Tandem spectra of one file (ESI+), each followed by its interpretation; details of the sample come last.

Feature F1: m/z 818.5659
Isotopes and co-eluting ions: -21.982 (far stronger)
W [0-10%] | 239.2425, 416.0023
M [10-40%] | 86.0967 [C5H12N+], 149.8581, 613.5186 [C40H69O4+], 818.5723 [C45H82NNaO8P+ precursor]
S [40-100%] | 146.9818 [C2H5NaO4P+], 184.0726, 635.5000, 759.5003
-> Tentative composition C45H82NNaO8P+. Class: Glycerophospholipids. Estimated probability 0.61. RT = 11.3 min Collision energy 30.

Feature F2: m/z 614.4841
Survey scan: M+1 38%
M [10-40%] | 171.9345, 296.8021
S [40-100%] | 89.0596 [C4H9O2+], 133.0862 [C6H13O3+]
-> Tentative composition C31H68NO10+. Estimated probability 0.62. RT = 11.4 min Collision energy 30.
Candidates for C31H64O10 [M+NH4]+, with the chance of each: CCCCCCCCCCCCCOCCOCCOCCOCCOCCOCCOCCOCCOCCO, p=18%; none of these, p=82%

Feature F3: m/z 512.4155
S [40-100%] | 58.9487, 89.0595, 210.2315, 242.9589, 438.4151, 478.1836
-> Tentative composition C26H58NO8+. Some main peaks are unassigned, so the spectrum may be mixed. RT = 11.4 min Collision energy 30.

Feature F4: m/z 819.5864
W [0-10%] | 86.0963, 125.0001, 146.9822, 636.5067, 760.4965
S [40-100%] | 184.0732 [C5H15NO4P+]
-> Tentative composition C43H84N2O10P+. This ion alone may not settle the call. Estimated probability 0.67. RT = 11.4 min Collision energy 30.

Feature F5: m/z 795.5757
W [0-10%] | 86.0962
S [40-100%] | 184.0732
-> Tentative composition C45H81NO8P+. The spectrum may be mixed. RT = 11.4 min Collision energy 30.

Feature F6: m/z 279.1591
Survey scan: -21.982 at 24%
W [0-10%] | 142.0930
M [10-40%] | 66.9259, 166.8420
S [40-100%] | 149.0232 [C8H5O3+]
-> Ion C16H23O4+, likely [M+H]+ of C16H22O4; structure open. Class: Benzene and substituted derivatives. Estimated probability 0.73. RT = 11.4 min Collision energy 30.
Candidates for C16H22O4 [M+H]+, with the chance of each: Dibutyl phthalate, CCCCOC(=O)c1ccccc1C(=O)OCCCC, p=26%; Diisobutyl phthalate, CC(C)COC(=O)c1ccccc1C(=O)OCC(C)C, p=5%; Octyl hydrogen phthalate, CCCCCCCCOC(=O)c1ccccc1C(=O)O, p=4%; none of these, p=65%

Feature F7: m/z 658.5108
M [10-40%] | 571.8655
S [40-100%] | 89.0594 [C4H9O2+], 133.0860 [C6H13O3+], 276.1992, 444.5260
-> Tentative composition C33H72NO11+. This scan alone may not settle the call. Estimated probability 0.70. RT = 11.3 min Collision energy 30.
Candidates for C33H68O11 [M+NH4]+, with the chance of each: C13-Alcohol-10-ethoxylate, CCCCCCCCCCCCCOCCOCCOCCOCCOCCOCCOCCOCCOCCOCCO, p=13%; none of these, p=87%

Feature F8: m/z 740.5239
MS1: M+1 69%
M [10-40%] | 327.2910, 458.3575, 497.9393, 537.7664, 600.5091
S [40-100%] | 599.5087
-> Composition C41H75NO8P+; not identified further. This scan alone may not settle the call. RT = 11.4 min Collision energy 30.

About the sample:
Species: Caenorhabditis elegans
Instrument: Thermo Orbitrap ID-X Tribrid
Medium: NGM plates with OP50, 51 mM NaCl
Method: positive mode lipidomics, C18
Material: whole worms (day 1 adults)
Time: day 1 adult
Genotype: wild type
Run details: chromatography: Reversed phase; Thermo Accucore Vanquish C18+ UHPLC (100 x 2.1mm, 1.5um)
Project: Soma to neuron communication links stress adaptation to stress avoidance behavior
